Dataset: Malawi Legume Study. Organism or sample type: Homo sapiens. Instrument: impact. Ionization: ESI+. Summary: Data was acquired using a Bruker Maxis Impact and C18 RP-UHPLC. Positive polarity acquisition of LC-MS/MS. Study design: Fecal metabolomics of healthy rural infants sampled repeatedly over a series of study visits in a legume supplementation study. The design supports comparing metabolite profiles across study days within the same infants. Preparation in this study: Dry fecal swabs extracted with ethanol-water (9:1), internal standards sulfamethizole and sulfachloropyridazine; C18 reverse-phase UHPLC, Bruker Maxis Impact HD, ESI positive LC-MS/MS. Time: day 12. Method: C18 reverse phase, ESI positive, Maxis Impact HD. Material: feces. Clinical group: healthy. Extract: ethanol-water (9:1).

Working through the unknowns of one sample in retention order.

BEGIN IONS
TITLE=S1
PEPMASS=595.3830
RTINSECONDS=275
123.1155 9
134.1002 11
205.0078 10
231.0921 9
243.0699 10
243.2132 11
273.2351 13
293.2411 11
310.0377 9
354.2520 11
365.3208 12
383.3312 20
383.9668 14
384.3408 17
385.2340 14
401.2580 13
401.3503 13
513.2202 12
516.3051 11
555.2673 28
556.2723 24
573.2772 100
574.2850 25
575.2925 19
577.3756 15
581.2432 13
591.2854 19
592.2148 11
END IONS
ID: Tentative composition C31H56NaO9+. The call may need more than this one scan. Some main peaks are unassigned, so the spectrum may be mixed.

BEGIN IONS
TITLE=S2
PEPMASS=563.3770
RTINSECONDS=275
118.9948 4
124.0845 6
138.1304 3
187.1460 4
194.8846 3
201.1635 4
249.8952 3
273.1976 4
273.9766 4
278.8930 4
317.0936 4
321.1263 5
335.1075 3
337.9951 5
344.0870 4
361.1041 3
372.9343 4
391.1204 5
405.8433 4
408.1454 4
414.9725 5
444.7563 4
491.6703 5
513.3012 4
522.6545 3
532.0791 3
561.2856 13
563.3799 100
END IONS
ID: Tentative composition C27H56NaO10+. Another ion of the same compound would help confirm this.

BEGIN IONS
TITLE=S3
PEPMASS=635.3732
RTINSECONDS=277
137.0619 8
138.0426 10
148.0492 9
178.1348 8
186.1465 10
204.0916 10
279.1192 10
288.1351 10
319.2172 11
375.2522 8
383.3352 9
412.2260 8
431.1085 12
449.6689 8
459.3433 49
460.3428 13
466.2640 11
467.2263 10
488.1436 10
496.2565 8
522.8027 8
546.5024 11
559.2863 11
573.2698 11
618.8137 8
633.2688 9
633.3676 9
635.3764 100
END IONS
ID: Tentative composition C33H56NaO10+. This scan alone may not settle the call.

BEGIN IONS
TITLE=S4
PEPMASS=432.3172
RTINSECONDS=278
76.0378 11 C2H6NO2+
107.0877 6 C8H11+
119.0850 9 C9H11+
121.1063 7
127.0782 6
136.1211 7
143.0857 7 C11H11+
149.1322 6 C11H17+
158.1113 6
163.1127 10 C11H15O+
175.1508 6 C13H19+
188.9143 6
189.1620 7
191.1420 8 C13H19O+
201.1659 9 C15H21+
203.1437 6 C14H19O+
213.1644 6 C16H21+
215.1823 8 C16H23+
226.1648 7
243.2069 10
253.1801 6 C15H25O3+ loss of C11H17NO
321.2579 6 C24H33+ loss of C2H9NO4
339.2684 10 C24H35O+ loss of C2H7NO3
340.2740 11
376.1277 7
413.6747 7
414.3044 100 C26H40NO3+ loss of H2O
415.3060 18
END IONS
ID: Tentative composition C26H42NO4+.

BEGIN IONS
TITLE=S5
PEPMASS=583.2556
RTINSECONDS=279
173.1066 2 C11H13N2+
195.0879 2
209.1118 3 C7H17N2O5+
217.0349 2 C9H5N4O3+
238.1134 4
251.1163 3
269.1399 4
270.1291 2 C20H16N+
279.1199 3 C22H15+
297.1234 43
298.1314 10
299.1394 9
331.1664 2 C18H23N2O4+
435.1776 2 C26H27O6+ loss of C7H8N4
449.1988 2
465.2343 5
479.2839 2
490.1964 4 C27H28N3O6+ loss of C6H7N
507.2053 2 C30H27N4O4+ loss of C3H8O2
523.2244 2 C32H31N2O5+ loss of CH4N2O
539.2653 2 C32H35N4O4+ loss of CO2
540.9596 2
566.2318 5 C33H32N3O6+ loss of NH3
583.2548 100 precursor
END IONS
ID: Tentative composition C33H35N4O6+.
Chance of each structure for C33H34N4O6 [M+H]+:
C=CC1=C(C)C(=O)NC1=Cc1[nH]c(Cc2[nH]c3c(c2CCC(=O)O)C(C)C2=C(C=C)C(=O)NC2=C3)c(CCC(=O)O)c1C (0.20)
something else (0.80)

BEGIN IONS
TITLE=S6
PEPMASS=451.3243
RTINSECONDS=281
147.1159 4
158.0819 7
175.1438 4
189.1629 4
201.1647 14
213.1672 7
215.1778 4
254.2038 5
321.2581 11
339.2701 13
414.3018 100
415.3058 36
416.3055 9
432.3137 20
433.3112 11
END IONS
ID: [M+H]+ of C26H43NO5: Glycoursodeoxycholic acid, CC(CCC(=O)NCC(=O)O)C1CCC2C3C(O)CC4CC(O)CCC4(C)C3CCC12C, or an isomer much like it. Class: Steroids and steroid derivatives. What was isolated is the M+1 isotope of that ion.

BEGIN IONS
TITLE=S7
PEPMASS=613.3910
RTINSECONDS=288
99.9894 6
133.1006 8 C10H13+
149.1322 6 C11H17+
177.0186 7 C9H5O4+
185.1096 6
199.1441 9
201.1647 9 C15H21+
255.2087 6 C19H27+
273.2177 6
299.1400 7
355.1484 6
365.3203 28
383.3331 100 C27H43O+
384.3373 30
385.3343 9 C23H45O4+
401.3425 26 C27H45O2+
455.0041 7
530.7026 6
541.3705 10 C30H53O8+ loss of C3H4O2
548.9632 6
552.0352 8
559.3599 7 C33H51O7+ loss of 3 H2O
560.3608 7
560.9062 7
577.3797 25 C33H53O8+ loss of 2 H2O
590.2522 7
591.9304 6
593.7905 6
END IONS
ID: Tentative composition C33H57O10+. This scan alone may not settle the call.
Chance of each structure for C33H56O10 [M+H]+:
cholestane-3,7,12,25-tetrol-3-glucuronide, CC(CCCC(C)(C)O)C1CCC2C3C(O)CC4CC(OC5OC(C(=O)O)C(O)C(O)C5O)CCC4(C)C3CC(O)C12C (0.16)
something else (0.84)

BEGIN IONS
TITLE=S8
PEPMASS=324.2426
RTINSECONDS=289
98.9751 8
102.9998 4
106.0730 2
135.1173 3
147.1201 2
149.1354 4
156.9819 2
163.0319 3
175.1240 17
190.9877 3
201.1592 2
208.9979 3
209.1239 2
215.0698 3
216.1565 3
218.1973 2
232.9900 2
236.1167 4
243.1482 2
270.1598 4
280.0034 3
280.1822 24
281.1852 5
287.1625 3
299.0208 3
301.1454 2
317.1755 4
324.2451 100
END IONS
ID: Tentative composition C21H30N3+. This scan alone may not settle the call.
